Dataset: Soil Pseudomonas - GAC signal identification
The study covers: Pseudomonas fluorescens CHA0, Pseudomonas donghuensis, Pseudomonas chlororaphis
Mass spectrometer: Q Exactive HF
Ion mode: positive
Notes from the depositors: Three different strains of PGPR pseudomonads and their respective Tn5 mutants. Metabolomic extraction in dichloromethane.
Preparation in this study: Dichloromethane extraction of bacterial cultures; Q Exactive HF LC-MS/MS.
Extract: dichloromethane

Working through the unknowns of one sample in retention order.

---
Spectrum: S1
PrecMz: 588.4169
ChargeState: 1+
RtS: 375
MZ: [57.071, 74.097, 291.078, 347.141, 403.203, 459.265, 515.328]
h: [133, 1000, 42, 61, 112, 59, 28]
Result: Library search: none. Candidate ion formulas, none certain: C35H59NO4P+ (83% of fragment height). Low-mass fragments fit 74.097 C4H12N+.

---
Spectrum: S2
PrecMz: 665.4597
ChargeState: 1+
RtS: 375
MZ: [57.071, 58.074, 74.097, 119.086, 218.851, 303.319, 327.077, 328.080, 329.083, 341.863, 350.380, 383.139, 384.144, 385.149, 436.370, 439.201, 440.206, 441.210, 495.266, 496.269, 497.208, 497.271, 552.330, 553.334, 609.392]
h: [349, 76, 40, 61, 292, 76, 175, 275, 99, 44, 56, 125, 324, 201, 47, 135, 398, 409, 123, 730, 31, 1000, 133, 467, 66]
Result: Best ion formula, uncertain: C42H64O4P+. What was isolated is the M+2 isotope of that ion.

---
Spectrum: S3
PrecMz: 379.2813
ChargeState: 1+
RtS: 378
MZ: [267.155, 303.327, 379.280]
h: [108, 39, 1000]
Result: Ion formula C21H40NaO4+; adduct and structure open. Another ion of the same compound would help confirm this.

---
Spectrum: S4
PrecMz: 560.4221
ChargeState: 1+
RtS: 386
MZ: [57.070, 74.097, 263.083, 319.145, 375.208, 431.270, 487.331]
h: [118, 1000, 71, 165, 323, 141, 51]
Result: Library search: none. Candidate ion formulas, none certain: C34H59NO3P+ (82% of fragment height). Low-mass fragments fit 74.097 C4H12N+.

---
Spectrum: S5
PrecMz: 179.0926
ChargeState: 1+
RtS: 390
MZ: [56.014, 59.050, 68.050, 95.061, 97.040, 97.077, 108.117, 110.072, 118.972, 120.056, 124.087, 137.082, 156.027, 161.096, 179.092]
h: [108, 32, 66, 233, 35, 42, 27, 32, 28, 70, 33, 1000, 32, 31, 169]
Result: Ion C8H11N4O+, likely [M+H]+ of C8H10N4O; structure open.
Peak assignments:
  179.092 = C8H11N4O+ (precursor)
  137.082 = C6H9N4+ loss of C2H2O
  120.056 = C6H6N3+ loss of C2H5NO
  97.077 = C5H9N2+ loss of C3H2N2O
  95.061 = C5H7N2+ loss of C3H4N2O
  68.050 = C4H6N+
  56.014 = C2H2NO+

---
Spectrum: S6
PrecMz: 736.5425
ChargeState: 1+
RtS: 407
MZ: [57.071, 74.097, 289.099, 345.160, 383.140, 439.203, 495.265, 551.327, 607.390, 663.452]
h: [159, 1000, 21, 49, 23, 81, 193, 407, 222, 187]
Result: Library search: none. Candidate ion formulas, none certain: C46H75NO4P+ (86% of fragment height). Low-mass fragments fit 74.097 C4H12N+.

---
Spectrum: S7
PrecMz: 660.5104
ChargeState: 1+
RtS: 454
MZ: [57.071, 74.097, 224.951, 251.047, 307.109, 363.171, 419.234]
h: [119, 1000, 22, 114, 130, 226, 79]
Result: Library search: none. Candidate ion formulas, none certain: C40H71NO4P+ (73% of fragment height). Low-mass fragments fit 74.097 C4H12N+.

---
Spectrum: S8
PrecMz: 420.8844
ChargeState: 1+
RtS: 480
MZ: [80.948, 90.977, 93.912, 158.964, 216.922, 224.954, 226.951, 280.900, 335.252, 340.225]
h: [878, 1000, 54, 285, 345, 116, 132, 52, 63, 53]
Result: Likely inorganic or metal-containing ion.
